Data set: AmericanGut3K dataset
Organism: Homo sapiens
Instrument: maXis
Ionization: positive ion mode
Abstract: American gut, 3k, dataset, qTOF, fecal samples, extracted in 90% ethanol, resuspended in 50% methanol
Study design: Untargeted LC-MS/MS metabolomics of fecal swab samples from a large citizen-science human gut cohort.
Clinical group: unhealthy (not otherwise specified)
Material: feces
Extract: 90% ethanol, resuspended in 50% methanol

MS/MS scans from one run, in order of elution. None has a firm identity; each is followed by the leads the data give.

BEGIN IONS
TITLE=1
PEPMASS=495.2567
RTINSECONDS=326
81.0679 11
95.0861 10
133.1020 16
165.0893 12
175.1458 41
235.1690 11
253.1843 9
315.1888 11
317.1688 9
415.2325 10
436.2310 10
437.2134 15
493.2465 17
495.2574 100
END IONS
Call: No annotation.

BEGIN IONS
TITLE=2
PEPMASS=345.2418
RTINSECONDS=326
93.0673 1
97.0629 17 C6H9O+
109.0625 13 C7H9O+
119.0838 2 C9H11+
123.0789 2 C8H11O+
253.1920 4 C19H25+ (C3H8O3 lost)
271.2054 9
272.2089 2
282.2347 1
299.2377 2
325.2520 2
327.2328 3
343.2181 2
345.2404 100 C22H33O3+ precursor
END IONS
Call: [M+H]+ of C22H32O3; best candidate, uncertain: 3-oxo-23,24-bisnor-4-cholenoate, CC(C(=O)O)C1CCC2C3CCC4=CC(=O)CCC4(C)C3CCC12C. Likely class: Steroids and steroid derivatives. (p = 0.54).
Chance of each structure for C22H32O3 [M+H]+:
3-oxo-23,24-bisnor-4-cholenoate, CC(C(=O)O)C1CCC2C3CCC4=CC(=O)CCC4(C)C3CCC12C: 0.54
CC(O)(C=O)C1CCC2C3CCC4=CC(=O)CCC4(C)C3CCC21C: 0.06
Testosterone propionate, CCC(=O)OC1CCC2C3CC=C4CC(=O)CCC4(C)C3CCC12C: 0.04
something else: 0.36

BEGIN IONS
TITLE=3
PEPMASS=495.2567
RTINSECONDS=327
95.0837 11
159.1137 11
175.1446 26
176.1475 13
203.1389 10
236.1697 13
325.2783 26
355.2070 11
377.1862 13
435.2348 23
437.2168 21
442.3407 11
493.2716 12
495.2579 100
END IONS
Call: Mass differences fit C2H4O2 to 435.2348.

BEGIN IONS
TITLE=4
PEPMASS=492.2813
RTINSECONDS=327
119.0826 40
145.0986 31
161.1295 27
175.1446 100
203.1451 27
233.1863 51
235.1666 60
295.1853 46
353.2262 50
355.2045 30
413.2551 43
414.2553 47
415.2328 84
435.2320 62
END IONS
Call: No annotation.

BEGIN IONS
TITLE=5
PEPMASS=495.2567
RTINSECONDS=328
133.0985 8
145.0970 8
147.1127 9
149.1300 8 C11H17+
175.1487 14
184.0678 17
315.1916 13 C18H28NaO3+ (C6H12O6 lost)
325.2722 8 C20H37O3+ (C4H3NaO6 lost)
375.2152 14 C22H31O5+ (C2H9NaO4 lost)
435.2342 13 C24H35O7+ (H5NaO2 lost)
441.3116 10
479.3433 8
493.2467 14
495.2540 100 C24H40NaO9+ precursor
END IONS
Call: Tentative composition C24H40NaO9+. This scan alone may not settle the call. (p = 0.57)

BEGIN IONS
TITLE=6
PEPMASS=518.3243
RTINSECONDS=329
86.0948 5 C5H12N+
104.1063 27 C5H14NO+
121.0992 4 C9H13+
124.9948 10
160.1210 4
177.0993 3
184.0712 100 C5H15NO4P+
194.9999 6
205.0739 4
500.3011 5
501.3175 4
510.0683 3
516.2683 11
518.3215 94 C26H49NO7P+ precursor
END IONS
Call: Tentative composition C26H49NO7P+. Likely class: Glycerophospholipids. (p = 0.59)

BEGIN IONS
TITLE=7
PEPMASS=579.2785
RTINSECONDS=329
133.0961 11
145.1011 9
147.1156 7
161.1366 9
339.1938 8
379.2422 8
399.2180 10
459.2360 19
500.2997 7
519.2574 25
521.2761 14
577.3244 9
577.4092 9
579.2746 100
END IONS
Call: Tentative composition C28H44NaO11+. This scan alone may not settle the call.

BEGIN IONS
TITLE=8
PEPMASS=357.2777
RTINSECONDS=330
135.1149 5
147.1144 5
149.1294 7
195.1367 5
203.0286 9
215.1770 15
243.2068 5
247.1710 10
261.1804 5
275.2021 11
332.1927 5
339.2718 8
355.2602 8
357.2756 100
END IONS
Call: Tentative composition C24H37O2+.

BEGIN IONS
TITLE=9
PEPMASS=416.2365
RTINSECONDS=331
79.0524 7 C6H7+
81.0679 4
91.0517 4
95.0845 5 C7H11+
105.0681 4
106.0716 3
119.0836 15 C9H11+
131.0835 5 C10H11+
133.0991 13 C10H13+
147.1163 4 C11H15+
175.1460 100 C13H19+
176.1494 16
235.1689 3
397.2979 3
END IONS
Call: [M+H]+ of C23H33N3O2S; best candidate, uncertain: Cc1cc(C(C)(C)C)cc(C)c1CN1CCN(c2ccc(S(N)(=O)=O)cc2)CC1. (p = 0.51).
Chance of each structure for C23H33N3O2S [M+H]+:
Cc1cc(C(C)(C)C)cc(C)c1CN1CCN(c2ccc(S(N)(=O)=O)cc2)CC1: 0.51
something else: 0.49

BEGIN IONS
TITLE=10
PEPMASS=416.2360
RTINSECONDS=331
81.0667 3
85.0642 2
91.0476 2
105.0675 5 C8H9+
107.0835 3
119.0827 13
133.0992 13 C10H13+
147.1126 4
175.1461 100 C13H19+
176.1506 16
193.1609 3
235.1653 3
253.1751 2
413.3125 2
END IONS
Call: [M+H]+ of C23H33N3O2S; best candidate, uncertain: Cc1cc(C(C)(C)C)cc(C)c1CN1CCN(c2ccc(S(N)(=O)=O)cc2)CC1. (p = 0.52).
Chance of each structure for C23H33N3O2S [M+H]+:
Cc1cc(C(C)(C)C)cc(C)c1CN1CCN(c2ccc(S(N)(=O)=O)cc2)CC1: 0.52
something else: 0.48

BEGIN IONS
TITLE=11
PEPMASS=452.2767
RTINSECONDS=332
141.1311 4
171.1359 16 C10H19O2+
176.1228 5
198.0483 5
216.0615 14
280.2651 7
311.2560 100 C19H35O3+ (C2H8NO4P lost)
312.2584 16
391.2217 9 C19H36O6P+ (C2H7NO lost)
392.2149 4
434.2630 25 C21H41NO6P+ (H2O lost)
435.2708 11
435.3033 5
452.2726 56 C21H43NO7P+ precursor
END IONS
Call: A weak lead: LPE 16:1, C21H42NO7P, [M+H]+. (p = 0.53)

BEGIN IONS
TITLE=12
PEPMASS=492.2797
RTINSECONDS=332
109.0995 5 C8H13+
119.0826 14
133.0979 9
175.1461 100 C13H19+
176.1483 9
193.1562 4
231.1683 3
353.2286 7 C20H33O5+ (C3H9NO5 lost)
355.2129 10
415.2306 36 C21H35O8+ (C2H7NO2 lost)
416.2386 10
426.1350 4
435.2261 5
444.1472 4
END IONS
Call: Ion C23H42NO10+, likely [M+NH4]+ of C23H38O10; structure open. Likely class: Carboxylic acids and derivatives. (p = 0.84).
Chance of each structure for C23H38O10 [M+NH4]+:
(4,6,7,9-tetraacetyloxy-5-propyldecan-2-yl) acetate, CCCC(C(CC(C)OC(C)=O)OC(C)=O)C(OC(C)=O)C(CC(C)OC(C)=O)OC(C)=O: 0.09
CCCC(CC(CC(CC(CC(C)OC(C)=O)OC(C)=O)OC(C)=O)OC(C)=O)OC(C)=O (in silico): 0.05
something else: 0.86

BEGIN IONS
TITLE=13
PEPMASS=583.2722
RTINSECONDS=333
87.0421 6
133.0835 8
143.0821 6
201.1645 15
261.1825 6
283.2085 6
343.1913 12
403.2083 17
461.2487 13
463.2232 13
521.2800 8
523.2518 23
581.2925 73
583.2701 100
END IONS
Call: Tentative composition C27H44NaO12+. This scan alone may not settle the call.

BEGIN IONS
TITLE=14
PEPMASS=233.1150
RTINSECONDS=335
83.0115 3 C4H3O2+ (C10H14O lost)
95.0474 8 C6H7O+ (C8H10O2 lost)
158.0541 2
165.0536 13 C9H9O3+ (C5H8 lost)
175.0709 5
179.0956 2
187.1059 3
191.0692 2 C11H11O3+ (C3H6 lost)
204.0686 3
205.1215 8 C13H17O2+ (CO lost)
215.1037 4 C14H15O2+ (H2O lost)
218.1031 2
219.1213 2
233.1147 100 C14H17O3+ precursor
END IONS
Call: Ion C14H17O3+, likely [M+H]+ of C14H16O3; structure open. (p = 0.77)

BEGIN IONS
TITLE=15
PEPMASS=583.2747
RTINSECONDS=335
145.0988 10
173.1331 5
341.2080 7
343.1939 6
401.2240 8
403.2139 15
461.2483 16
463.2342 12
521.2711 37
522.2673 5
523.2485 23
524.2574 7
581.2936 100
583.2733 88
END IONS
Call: Tentative composition C29H43O12+. This scan alone may not settle the call.

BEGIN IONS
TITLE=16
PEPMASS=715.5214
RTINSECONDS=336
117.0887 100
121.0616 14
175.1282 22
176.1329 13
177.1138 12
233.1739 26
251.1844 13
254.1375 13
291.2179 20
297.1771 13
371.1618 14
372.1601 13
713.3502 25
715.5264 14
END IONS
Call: The ion is C36H75O13+. This scan alone may not settle the call.

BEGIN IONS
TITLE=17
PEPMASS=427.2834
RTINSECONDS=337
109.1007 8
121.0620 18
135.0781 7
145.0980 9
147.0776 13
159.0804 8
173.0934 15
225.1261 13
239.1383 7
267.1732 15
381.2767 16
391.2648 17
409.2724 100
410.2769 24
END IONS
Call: The ion is C27H39O4+.

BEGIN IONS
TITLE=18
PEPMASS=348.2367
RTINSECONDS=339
95.0841 87 C7H11+
109.0993 26 C8H13+
113.0907 7
123.1122 10
137.1283 7
151.1467 100 C11H19+ (C6H15NO6 lost)
152.1508 14
158.9750 5
161.9769 5
192.1792 7
199.1671 35 C12H23O2+ (C5H11NO4 lost)
211.1651 30 C13H23O2+ (C4H11NO4 lost)
271.1899 48
272.1890 9
END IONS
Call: Ion C17H34NO6+, likely [M+NH4]+ of C17H30O6; structure open. This scan alone may not settle the call. (p = 0.92)

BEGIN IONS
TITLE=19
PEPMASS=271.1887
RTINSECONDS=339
79.0567 7
81.0674 29
82.0714 9
90.9789 6
93.0673 7
95.0833 95 C7H11+ (C8H16O4 lost)
99.0781 6 C6H11O+ (C9H16O3 lost)
109.1015 27
122.0649 9
151.1459 100 C11H19+ (C4H8O4 lost)
152.1466 10
211.1627 21
269.1833 6
271.1852 11
END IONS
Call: Ion C15H27O4+, likely [M+H]+ of C15H26O4; structure open. This scan alone may not settle the call. (p = 0.84)

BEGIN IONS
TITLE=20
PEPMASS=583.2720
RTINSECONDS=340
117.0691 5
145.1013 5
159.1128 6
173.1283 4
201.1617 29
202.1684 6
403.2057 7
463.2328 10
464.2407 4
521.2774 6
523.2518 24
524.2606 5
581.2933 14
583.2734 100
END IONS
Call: Mass differences fit C2H4O2 to 523.2518, C6H12O6 to 403.2057. Fragments with one fitting formula: 117.0691 C9H9+.

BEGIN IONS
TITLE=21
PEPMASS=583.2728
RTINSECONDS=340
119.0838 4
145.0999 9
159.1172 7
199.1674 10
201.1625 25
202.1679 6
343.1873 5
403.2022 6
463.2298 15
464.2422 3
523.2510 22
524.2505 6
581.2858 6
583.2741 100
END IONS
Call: Mass differences fit C2H4O2 to 523.2510. Fragments with one fitting formula: 145.0999 C11H13+, 119.0838 C9H11+.

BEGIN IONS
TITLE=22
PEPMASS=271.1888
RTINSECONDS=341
81.0688 42 C6H9+ (C9H18O4 lost)
95.0839 87 C7H11+ (C8H16O4 lost)
96.0888 10
99.0816 8
107.0823 7
109.0995 55 C8H13+ (C7H14O4 lost)
117.0326 6 C8H5O+ (C7H22O3 lost)
125.0944 7 C8H13O+ (C7H14O3 lost)
139.1095 7 C9H15O+ (C6H12O3 lost)
151.1451 100 C11H19+ (C4H8O4 lost)
152.1511 13
169.1579 6 C11H21O+ (C4H6O3 lost)
191.1368 6
192.1817 6
END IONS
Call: Ion C15H27O4+, likely [M+H]+ of C15H26O4; structure open. (p = 0.86)

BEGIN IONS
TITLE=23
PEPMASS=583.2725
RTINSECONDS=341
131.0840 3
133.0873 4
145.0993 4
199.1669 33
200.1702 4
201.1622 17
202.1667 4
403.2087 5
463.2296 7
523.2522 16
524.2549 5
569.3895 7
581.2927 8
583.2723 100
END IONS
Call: Mass differences fit C2H4O2 to 523.2522, C6H12O6 to 403.2087. Fragments with one fitting formula: 145.0993 C11H13+, 131.0840 C10H11+.

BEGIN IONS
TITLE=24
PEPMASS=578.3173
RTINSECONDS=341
117.0671 8 C9H9+
131.0843 8 C10H11+
135.1141 3
145.0994 15 C11H13+
159.1153 9 C12H15+
201.1620 100 C15H21+
202.1654 9
261.1833 21 C17H25O2+
463.2271 5 C25H35O8+ (C2H13NO4 lost)
501.2683 47
502.2735 18
503.2722 4
523.2528 4
578.3129 5 C27H48NO12+ precursor
END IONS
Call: Tentative composition C27H48NO12+. (p = 0.67)

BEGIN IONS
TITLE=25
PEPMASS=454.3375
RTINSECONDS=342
89.0571 2
133.0855 2
199.1676 100 C12H23O2+ (piece *CCOC(=O)CCCCCCCCC)
200.1739 12
437.3098 19
438.3117 7
454.3392 7
END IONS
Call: [M+NH4]+ of C22H44O8, probably CCCCCCCCCC(=O)OCCOCCOCCOCCOCCOCCO. Likely class: Fatty Acyls. (p = 0.77).
Chance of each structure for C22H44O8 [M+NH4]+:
CCCCCCCCCC(=O)OCCOCCOCCOCCOCCOCCO: 0.77
something else: 0.23

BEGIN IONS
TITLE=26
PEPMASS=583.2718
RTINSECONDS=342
89.0578 5 C4H9O2+
133.0839 3
145.0982 5
199.1671 100 C12H23O2+
200.1693 6
201.1625 15 C15H21+
343.1919 3
403.2101 4
463.2279 7
523.2515 13 C27H39O10+ (H5NaO2 lost)
524.2483 3
569.3909 7
581.2900 5
583.2715 40 C27H44NaO12+ precursor
END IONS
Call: Tentative composition C27H44NaO12+. (p = 0.58)

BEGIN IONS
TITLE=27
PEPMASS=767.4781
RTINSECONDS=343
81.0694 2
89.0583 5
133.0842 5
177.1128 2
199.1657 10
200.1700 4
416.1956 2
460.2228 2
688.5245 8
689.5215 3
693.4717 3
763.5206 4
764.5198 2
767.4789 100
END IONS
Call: Mass differences fit C2H2O3 to 693.4717. Fragments with one fitting formula: 89.0583 C4H9O2+, 81.0694 C6H9+. Commonly read as 89.0583 (polyethylene glycol unit), though other structures fit.

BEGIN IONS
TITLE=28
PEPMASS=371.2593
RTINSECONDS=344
121.0628 100 C8H9O+
122.0662 10
135.0788 11 C9H11O+
135.1166 5
147.0774 18 C10H11O+
161.0944 16 C11H13O+
173.0943 5 C12H13O+ (C12H22O2 lost)
219.1717 7 C15H23O+ (C9H12O2 lost)
237.1830 8 C15H25O2+ (C9H10O lost)
249.1821 7 C16H25O2+ (C8H10O lost)
335.2350 20 C24H31O+ (2 H2O lost)
353.2460 29 C24H33O2+ (H2O lost)
354.2421 7
371.2568 35 C24H35O3+ precursor
END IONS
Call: Tentative composition C24H35O3+. (p = 0.80)

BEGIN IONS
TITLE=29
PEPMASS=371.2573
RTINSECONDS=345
121.0628 100 C8H9O+
122.0661 8
135.0783 7 C9H11O+
147.0786 21 C10H11O+
161.0941 12 C11H13O+
173.0938 7 C12H13O+ (C12H22O2 lost)
201.1619 6 C15H21+ (C9H14O3 lost)
219.1723 10 C15H23O+ (C9H12O2 lost)
237.1827 7 C15H25O2+ (C9H10O lost)
249.1832 6 C16H25O2+ (C8H10O lost)
335.2351 20 C24H31O+ (2 H2O lost)
353.2465 31
354.2484 8
371.2562 35 C24H35O3+ precursor
END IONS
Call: [M+H]+ of C24H34O3; best candidate, uncertain: 3-Oxochola-1,4-dien-24-oic Acid, CC(CCC(=O)O)C1CCC2C3CCC4=CC(=O)C=CC4(C)C3CCC12C. Likely class: Steroids and steroid derivatives. (p = 0.63).
Chance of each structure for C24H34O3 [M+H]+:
3-Oxochola-1,4-dien-24-oic Acid, CC(CCC(=O)O)C1CCC2C3CCC4=CC(=O)C=CC4(C)C3CCC12C: 0.63
something else: 0.37
